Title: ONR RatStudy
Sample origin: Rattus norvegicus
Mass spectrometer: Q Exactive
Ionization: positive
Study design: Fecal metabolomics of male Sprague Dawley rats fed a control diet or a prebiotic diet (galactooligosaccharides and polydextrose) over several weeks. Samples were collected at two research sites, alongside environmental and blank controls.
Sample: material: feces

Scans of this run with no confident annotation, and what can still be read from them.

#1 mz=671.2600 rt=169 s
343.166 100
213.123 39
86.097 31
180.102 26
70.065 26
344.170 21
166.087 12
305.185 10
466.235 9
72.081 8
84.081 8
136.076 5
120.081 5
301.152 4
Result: Fragments with one fitting formula: 86.097 C5H12N+, 84.081 C5H10N+, 72.081 C4H10N+, 70.065 C4H8N+. Often a marker: 86.097 (leucine or isoleucine immonium), 70.065 (proline immonium); isomers are possible. No formula scored well. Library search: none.

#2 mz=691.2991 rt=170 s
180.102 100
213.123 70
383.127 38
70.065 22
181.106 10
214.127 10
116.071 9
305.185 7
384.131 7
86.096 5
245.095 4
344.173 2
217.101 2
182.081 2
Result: Fragments with one fitting formula: 116.071 C5H10NO2+, 70.065 C4H8N+. Often a marker: 70.065 (proline immonium); isomers are possible. Formula candidates: C37H47N4O5S2+, score 0.25. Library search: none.

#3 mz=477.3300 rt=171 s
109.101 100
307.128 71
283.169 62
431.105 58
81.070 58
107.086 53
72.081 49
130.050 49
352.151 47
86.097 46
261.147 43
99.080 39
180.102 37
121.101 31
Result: Fragments with one fitting formula: 130.050 C5H8NO3+, 109.101 C8H13+, 107.086 C8H11+, 86.097 C5H12N+, 81.070 C6H9+, 72.081 C4H10N+. Often a marker: 86.097 (leucine or isoleucine immonium); isomers are possible. Formula candidates: C27H45N2O5+, score 0.16. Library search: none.

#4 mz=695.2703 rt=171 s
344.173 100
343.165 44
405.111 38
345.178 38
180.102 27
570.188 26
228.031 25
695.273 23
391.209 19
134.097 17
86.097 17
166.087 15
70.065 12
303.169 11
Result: Fragments with one fitting formula: 134.097 C9H12N+, 86.097 C5H12N+, 70.065 C4H8N+. Often a marker: 86.097 (leucine or isoleucine immonium); isomers are possible. No formula scored well. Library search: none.

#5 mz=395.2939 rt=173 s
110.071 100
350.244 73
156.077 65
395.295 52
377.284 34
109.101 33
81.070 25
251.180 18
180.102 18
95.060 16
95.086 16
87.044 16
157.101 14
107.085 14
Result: Neutral losses: H2O to 377.284. Fragments with one fitting formula: 157.101 C12H13+, 109.101 C8H13+, 107.085 C8H11+, 95.086 C7H11+, 95.060 C5H7N2+, 87.044 C4H7O2+, 81.070 C6H9+. No formula scored well. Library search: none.

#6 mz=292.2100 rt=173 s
99.044 100 C5H7O2+
117.055 37 C5H9O3+
221.154 29 C14H21O2+ (loss of H9NO3)
71.049 26 C4H7O+
115.039 21 C5H7O3+
239.164 20 C14H23O3+ (loss of 2 H2O + NH3)
87.044 17 C4H7O2+
139.075 16 C8H11O2+
95.086 16 C7H11+
275.128 16
69.070 16 C5H9+
123.080 15 C8H11O+
81.070 12 C6H9+
67.055 12 C5H7+
Result: Tentatively the lipid FA 14:1;O3 (C14H26O5, [M+NH4]+). Confidence 0.71.

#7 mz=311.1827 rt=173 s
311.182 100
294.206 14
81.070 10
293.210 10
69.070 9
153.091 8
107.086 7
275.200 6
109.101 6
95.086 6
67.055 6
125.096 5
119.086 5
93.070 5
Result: Fragments with one fitting formula: 119.086 C9H11+, 109.101 C8H13+, 107.086 C8H11+, 95.086 C7H11+, 93.070 C7H9+, 81.070 C6H9+, 69.070 C5H9+, 67.055 C5H7+. No formula scored well. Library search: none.

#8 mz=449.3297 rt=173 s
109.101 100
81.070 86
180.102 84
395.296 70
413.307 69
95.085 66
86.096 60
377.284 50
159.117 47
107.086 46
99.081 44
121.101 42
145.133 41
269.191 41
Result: Neutral losses: 2 H2O to 413.307, 3 H2O to 395.296. Fragments with one fitting formula: 159.117 C12H15+, 109.101 C8H13+, 107.086 C8H11+, 95.085 C7H11+, 86.096 C5H12N+, 81.070 C6H9+. Often a marker: 86.096 (leucine or isoleucine immonium); isomers are possible. No formula scored well. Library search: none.

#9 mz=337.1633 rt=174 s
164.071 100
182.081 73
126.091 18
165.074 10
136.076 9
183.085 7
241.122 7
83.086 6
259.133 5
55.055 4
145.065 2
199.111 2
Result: Ion formula probably C16H26NaO6+. A better scan would help confirm this. Much of the strong signal is not assigned to this ion.

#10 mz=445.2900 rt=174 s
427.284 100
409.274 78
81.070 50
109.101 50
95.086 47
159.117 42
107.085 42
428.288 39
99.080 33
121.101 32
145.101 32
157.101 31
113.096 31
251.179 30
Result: Fragments with one fitting formula: 159.117 C12H15+, 157.101 C12H13+, 145.101 C11H13+, 113.096 C7H13O+, 109.101 C8H13+, 107.085 C8H11+, 95.086 C7H11+, 81.070 C6H9+. No formula scored well. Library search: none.

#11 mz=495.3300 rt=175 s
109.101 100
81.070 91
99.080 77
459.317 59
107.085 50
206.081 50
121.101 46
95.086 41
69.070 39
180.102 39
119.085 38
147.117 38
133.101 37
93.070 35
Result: Fragments with one fitting formula: 147.117 C11H15+, 133.101 C10H13+, 119.085 C9H11+, 109.101 C8H13+, 107.085 C8H11+, 95.086 C7H11+, 93.070 C7H9+, 81.070 C6H9+, 69.070 C5H9+. No formula scored well. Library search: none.

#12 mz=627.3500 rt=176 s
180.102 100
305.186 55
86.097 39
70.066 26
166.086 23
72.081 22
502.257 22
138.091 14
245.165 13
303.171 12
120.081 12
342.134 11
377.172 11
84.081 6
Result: Fragments with one fitting formula: 120.081 C8H10N+, 86.097 C5H12N+, 84.081 C5H10N+, 72.081 C4H10N+, 70.066 C4H8N+. Often a marker: 86.097 (leucine or isoleucine immonium), 70.066 (proline immonium); isomers are possible. No formula scored well. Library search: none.

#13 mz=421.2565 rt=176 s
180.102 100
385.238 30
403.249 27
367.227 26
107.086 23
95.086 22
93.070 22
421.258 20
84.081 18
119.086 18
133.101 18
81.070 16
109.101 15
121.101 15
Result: Fragments with one fitting formula: 133.101 C10H13+, 119.086 C9H11+, 109.101 C8H13+, 107.086 C8H11+, 95.086 C7H11+, 93.070 C7H9+, 84.081 C5H10N+, 81.070 C6H9+. Often a marker: 84.081 (lysine or pipecolate immonium); isomers are possible. No formula scored well. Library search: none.

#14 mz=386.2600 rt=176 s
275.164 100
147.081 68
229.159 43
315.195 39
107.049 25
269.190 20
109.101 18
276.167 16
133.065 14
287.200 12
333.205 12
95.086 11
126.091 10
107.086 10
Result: Fragments with one fitting formula: 109.101 C8H13+, 107.086 C8H11+, 95.086 C7H11+. No formula scored well. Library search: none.

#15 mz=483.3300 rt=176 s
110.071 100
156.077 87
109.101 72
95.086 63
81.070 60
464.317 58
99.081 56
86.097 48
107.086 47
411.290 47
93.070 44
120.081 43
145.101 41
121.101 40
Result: Fragments with one fitting formula: 145.101 C11H13+, 120.081 C8H10N+, 109.101 C8H13+, 107.086 C8H11+, 95.086 C7H11+, 93.070 C7H9+, 86.097 C5H12N+, 81.070 C6H9+. Often a marker: 120.081 (phenylalanine immonium), 86.097 (leucine or isoleucine immonium); isomers are possible. No formula scored well. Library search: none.

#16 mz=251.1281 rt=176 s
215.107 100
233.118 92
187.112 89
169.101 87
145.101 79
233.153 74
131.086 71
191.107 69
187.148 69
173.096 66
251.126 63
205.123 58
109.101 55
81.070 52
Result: Neutral losses: H2O to 233.118, 2 H2O to 215.107, C2H4O2 to 191.107, CH2O2 + H2O to 187.112. Fragments with one fitting formula: 145.101 C11H13+, 131.086 C10H11+, 109.101 C8H13+, 81.070 C6H9+. No formula scored well. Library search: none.

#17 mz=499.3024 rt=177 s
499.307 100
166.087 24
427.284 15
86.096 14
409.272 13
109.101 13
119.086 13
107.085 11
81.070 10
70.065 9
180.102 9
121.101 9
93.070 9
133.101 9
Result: Fragments with one fitting formula: 133.101 C10H13+, 119.086 C9H11+, 109.101 C8H13+, 107.085 C8H11+, 93.070 C7H9+, 86.096 C5H12N+, 81.070 C6H9+, 70.065 C4H8N+. Often a marker: 86.096 (leucine or isoleucine immonium), 70.065 (proline immonium); isomers are possible. No formula scored well. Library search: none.

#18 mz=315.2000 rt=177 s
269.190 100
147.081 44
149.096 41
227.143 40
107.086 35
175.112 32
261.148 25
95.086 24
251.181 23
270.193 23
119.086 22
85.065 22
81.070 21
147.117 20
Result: Fragments with one fitting formula: 107.086 C8H11+, 95.086 C7H11+, 81.070 C6H9+. No formula scored well. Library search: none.

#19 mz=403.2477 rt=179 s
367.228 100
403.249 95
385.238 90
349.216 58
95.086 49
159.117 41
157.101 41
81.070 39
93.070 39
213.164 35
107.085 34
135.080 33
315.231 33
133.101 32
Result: Neutral losses: H2O to 385.238, 2 H2O to 367.228, 3 H2O to 349.216. Fragments with one fitting formula: 159.117 C12H15+, 157.101 C12H13+, 133.101 C10H13+, 107.085 C8H11+, 95.086 C7H11+, 93.070 C7H9+, 81.070 C6H9+. No formula scored well. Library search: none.

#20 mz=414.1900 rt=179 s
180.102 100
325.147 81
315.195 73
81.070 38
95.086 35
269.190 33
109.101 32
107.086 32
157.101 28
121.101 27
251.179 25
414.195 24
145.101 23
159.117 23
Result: Fragments with one fitting formula: 159.117 C12H15+, 157.101 C12H13+, 145.101 C11H13+, 109.101 C8H13+, 107.086 C8H11+, 95.086 C7H11+, 81.070 C6H9+. Formula candidates: C23H28NO6+, score 0.21. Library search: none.

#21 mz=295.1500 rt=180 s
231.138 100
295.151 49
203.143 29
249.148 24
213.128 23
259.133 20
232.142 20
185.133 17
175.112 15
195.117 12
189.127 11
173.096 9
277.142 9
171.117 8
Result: Fragments with one fitting formula: 171.117 C13H15+. No formula scored well. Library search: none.

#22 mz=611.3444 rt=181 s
345.181 100 C19H25N2O4+
611.343 82 C33H47N4O7+ precursor
486.260 60 C26H36N3O6+
180.102 46 C10H14NO2+
343.166 36 C19H23N2O4+
344.174 35
303.170 33 C17H23N2O3+
166.087 31 C9H12NO2+
468.250 29 C26H34N3O5+
470.266 21
70.065 19 C4H8N+
86.097 18 C5H12N+
346.184 17
126.091 16 C7H12NO+
Result: Ion C33H47N4O7+, likely [M+H]+ of C33H46N4O7; structure open. Confidence 0.88.

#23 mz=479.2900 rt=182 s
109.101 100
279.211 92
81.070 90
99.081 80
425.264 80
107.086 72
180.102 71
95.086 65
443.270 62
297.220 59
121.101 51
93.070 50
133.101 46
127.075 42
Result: Neutral losses: 2 H2O to 443.270. Fragments with one fitting formula: 133.101 C10H13+, 109.101 C8H13+, 107.086 C8H11+, 95.086 C7H11+, 93.070 C7H9+, 81.070 C6H9+. Formula candidates: C29H39N2O4+, score 0.35. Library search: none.

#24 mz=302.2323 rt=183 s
302.234 100 C16H32NO4+ precursor
180.102 48
284.222 39 C16H30NO3+ (loss of H2O)
104.071 23 C4H10NO2+
149.060 17 C9H9O2+
58.065 12 C3H8N+
124.076 10 C7H10NO+
285.226 8
147.081 8 C10H11O+
173.096 8
81.070 6 C6H9+
95.086 5 C7H11+
133.101 5 C10H13+
257.190 4
Result: Ion formula probably C16H32NO4+. A better scan would help confirm this. Confidence 0.84.

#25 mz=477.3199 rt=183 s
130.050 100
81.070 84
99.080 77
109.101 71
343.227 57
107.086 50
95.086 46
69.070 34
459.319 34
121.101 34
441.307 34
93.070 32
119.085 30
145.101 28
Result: Fragments with one fitting formula: 145.101 C11H13+, 130.050 C5H8NO3+, 119.085 C9H11+, 109.101 C8H13+, 107.086 C8H11+, 95.086 C7H11+, 93.070 C7H9+, 81.070 C6H9+, 69.070 C5H9+. No formula scored well. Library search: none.

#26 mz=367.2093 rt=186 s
367.209 100 C20H31O6+ precursor
322.176 31 C18H26O5+•
349.200 31 C20H29O5+ (loss of H2O)
331.190 26 C20H27O4+ (loss of 2 H2O)
180.102 26
285.185 21 C19H25O2+ (loss of CH6O4)
168.102 20
269.190 14 C19H25O+ (loss of CH6O5)
267.174 14 C19H23O+
321.178 13
145.101 12 C11H13+
95.086 12 C7H11+
109.101 12 C8H13+
225.106 11
Result: Ion formula probably C20H31O6+. A better scan would help confirm this. Confidence 0.72.

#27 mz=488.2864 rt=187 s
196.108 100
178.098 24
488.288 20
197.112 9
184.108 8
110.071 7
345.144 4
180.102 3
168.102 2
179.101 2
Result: No formula scored well. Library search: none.

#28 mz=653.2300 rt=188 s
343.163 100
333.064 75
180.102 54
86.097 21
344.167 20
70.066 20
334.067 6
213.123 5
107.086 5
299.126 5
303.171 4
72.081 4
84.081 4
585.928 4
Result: Fragments with one fitting formula: 86.097 C5H12N+, 70.066 C4H8N+. Often a marker: 86.097 (leucine or isoleucine immonium), 70.066 (proline immonium); isomers are possible. No formula scored well. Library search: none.

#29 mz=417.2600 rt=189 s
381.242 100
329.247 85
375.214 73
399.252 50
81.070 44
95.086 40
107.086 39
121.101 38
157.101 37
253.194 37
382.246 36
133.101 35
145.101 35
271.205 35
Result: Neutral losses: C3H6 to 375.214. Fragments with one fitting formula: 157.101 C12H13+, 145.101 C11H13+, 133.101 C10H13+, 107.086 C8H11+, 95.086 C7H11+, 81.070 C6H9+. Formula candidates: C23H38NaO5+, score 0.16. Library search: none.
